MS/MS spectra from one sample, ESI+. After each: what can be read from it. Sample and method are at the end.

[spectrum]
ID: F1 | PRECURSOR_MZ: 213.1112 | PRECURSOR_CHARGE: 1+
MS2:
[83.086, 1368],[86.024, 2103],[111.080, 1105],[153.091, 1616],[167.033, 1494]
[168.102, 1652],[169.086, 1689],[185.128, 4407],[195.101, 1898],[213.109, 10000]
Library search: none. Formula: undetermined. Precursor loses H2O to 195.101, C2H4O2 to 153.091. By mass alone: 169.086 C9H13O3+, 153.091 C9H13O2+, 111.080 C7H11O+, 83.086 C6H11+. Eluted at 1.3 min.

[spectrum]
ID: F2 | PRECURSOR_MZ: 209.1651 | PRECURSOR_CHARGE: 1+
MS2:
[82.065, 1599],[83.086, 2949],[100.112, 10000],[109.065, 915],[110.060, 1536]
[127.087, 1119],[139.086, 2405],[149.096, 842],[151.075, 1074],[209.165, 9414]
Likely formula C12H20N2O ([M+H]+, ion C12H21N2O+). Eluted at 1.2 min.
Peak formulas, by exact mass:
  82.065 C5H8N+
  83.086 C6H11+
  100.112 C6H14N+
  109.065 C7H9O+
  110.060 C6H8NO+ loss of C6H13N
  127.087 C6H11N2O+ loss of C6H10
  139.086 C7H11N2O+ loss of C5H10
  149.096 C10H13O+ loss of C2H8N2
  209.165 precursor

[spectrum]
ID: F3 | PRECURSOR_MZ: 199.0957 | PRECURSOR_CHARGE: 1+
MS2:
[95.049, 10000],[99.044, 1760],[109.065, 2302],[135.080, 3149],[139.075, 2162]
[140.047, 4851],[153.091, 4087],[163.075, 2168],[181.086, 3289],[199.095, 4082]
Likely formula C10H14O4 ([M+H]+, ion C10H15O4+). Eluted at 1.1 min.
Peak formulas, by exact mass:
  95.049 C6H7O+
  99.044 C5H7O2+
  109.065 C7H9O+ loss of C3H6O3
  135.080 C9H11O+ loss of CH2O2 + H2O
  139.075 C8H11O2+ loss of C2H4O2
  140.047 C7H8O3+•
  153.091 C9H13O2+ loss of CH2O2
  163.075 C10H11O2+ loss of 2 H2O
  181.086 C10H13O3+ loss of H2O
  199.095 precursor

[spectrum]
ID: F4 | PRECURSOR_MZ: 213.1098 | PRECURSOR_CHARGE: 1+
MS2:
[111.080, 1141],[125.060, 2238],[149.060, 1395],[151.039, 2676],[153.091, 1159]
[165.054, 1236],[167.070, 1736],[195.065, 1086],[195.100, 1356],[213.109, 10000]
Best ion formula, uncertain: C9H18NaO4+. A better scan would help confirm this. Eluted at 1.0 min.

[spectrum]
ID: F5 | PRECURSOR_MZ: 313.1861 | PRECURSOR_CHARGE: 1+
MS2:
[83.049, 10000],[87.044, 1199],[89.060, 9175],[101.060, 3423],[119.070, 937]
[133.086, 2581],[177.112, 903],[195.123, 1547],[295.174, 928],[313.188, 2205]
Likely formula C13H28O8 ([M+H]+, ion C13H29O8+). Eluted at 1.0 min.
Peak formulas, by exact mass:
  83.049 C5H7O+
  87.044 C4H7O2+
  89.060 C4H9O2+
  101.060 C5H9O2+
  119.070 C5H11O3+
  133.086 C6H13O3+
  177.112 C8H17O4+
  195.123 C8H19O5+
  295.174 C13H27O7+ loss of H2O
  313.188 precursor

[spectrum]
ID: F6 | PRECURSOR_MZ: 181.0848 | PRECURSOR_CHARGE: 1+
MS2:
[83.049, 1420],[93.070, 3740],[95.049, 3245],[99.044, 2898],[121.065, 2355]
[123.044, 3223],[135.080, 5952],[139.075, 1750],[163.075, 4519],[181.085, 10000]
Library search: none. Formula: undetermined. Precursor loses H2O to 163.075, C2H2O to 139.075, CH2O2 to 135.080, C2H4O2 to 121.065. By mass alone: 135.080 C9H11O+, 123.044 C7H7O2+, 121.065 C8H9O+, 99.044 C5H7O2+, 95.049 C6H7O+, 93.070 C7H9+, 83.049 C5H7O+. Eluted at 1.1 min.

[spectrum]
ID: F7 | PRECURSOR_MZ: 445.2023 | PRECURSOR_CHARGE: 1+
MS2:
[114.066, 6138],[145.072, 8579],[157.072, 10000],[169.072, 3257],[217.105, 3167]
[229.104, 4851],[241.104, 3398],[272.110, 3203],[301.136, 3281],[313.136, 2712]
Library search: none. Formula: undetermined. By mass alone: 169.072 C6H9N4O2+, 114.066 C4H8N3O+. Eluted at 1.1 min.

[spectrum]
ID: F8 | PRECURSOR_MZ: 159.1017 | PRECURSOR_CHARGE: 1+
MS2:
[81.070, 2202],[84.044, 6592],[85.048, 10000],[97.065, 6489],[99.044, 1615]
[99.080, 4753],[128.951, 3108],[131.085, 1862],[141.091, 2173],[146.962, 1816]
Likely formula C8H14O3 ([M+H]+, ion C8H15O3+). Much of the strong signal is not assigned to this ion. Eluted at 1.0 min.

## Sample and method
Source given for the study: Homo sapiens
MS platform: Q Exactive
Setting: house
Material: surface swab
Extract: ethanol
Title: Homechem LCMS data
